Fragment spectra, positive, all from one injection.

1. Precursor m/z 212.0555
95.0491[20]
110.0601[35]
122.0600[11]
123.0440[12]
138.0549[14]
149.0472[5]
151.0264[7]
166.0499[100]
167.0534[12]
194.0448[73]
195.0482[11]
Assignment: Likely DIMBOA, COc1ccc2c(c1)OC(O)C(=O)N2O (C9H9NO5, [M+H]+). Retention time: 131 s.
Possible structures for C9H9NO5 [M+H]+ (probability): DIMBOA, COc1ccc2c(c1)OC(O)C(=O)N2O, p=0.79; not listed, p=0.21
Fragment ions: m/z 194.0448 C9H8NO4+ (H2O lost); m/z 166.0499 C8H8NO3+ (CH2O2 lost); m/z 138.0549 C7H8NO2+ (C2H2O3 lost); m/z 123.0440 C7H7O2+ (C2H3NO3 lost); m/z 122.0600 C7H8NO+ (C2H2O4 lost); m/z 110.0601 C6H8NO+ (C3H2O4 lost); m/z 95.0491 C6H7O+ (C3H3NO4 lost)

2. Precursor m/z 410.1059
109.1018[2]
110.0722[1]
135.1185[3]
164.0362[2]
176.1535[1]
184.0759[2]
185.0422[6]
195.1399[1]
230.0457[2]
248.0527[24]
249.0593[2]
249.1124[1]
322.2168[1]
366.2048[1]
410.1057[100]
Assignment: Ion C16H21NNaO10+, likely [M+Na]+ of C16H21NO10; structure open. Retention time: 133 s.
Fragment ions: m/z 410.1057 C16H21NNaO10+ (precursor); m/z 249.1124 C14H17O4+ (C2H4NNaO6 lost); m/z 248.0527 C10H11NNaO5+ (C6H10O5 lost); m/z 185.0422 C6H10NaO5+; m/z 184.0759 C12H10NO+; m/z 109.1018 C8H13+

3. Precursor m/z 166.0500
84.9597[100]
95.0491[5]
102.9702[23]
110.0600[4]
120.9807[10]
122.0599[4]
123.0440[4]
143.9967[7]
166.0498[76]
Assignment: Composition C8H8NO3+; not identified further. May be an in-source fragment. Much of the strong signal is not assigned to this ion. Retention time: 134 s.

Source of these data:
Organism: Zea mays
MS platform: Q-Exactive
Preparation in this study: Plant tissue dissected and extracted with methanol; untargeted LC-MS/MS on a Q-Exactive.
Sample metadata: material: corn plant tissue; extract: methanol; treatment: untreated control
Title: Corn-Bacillus Interaction V
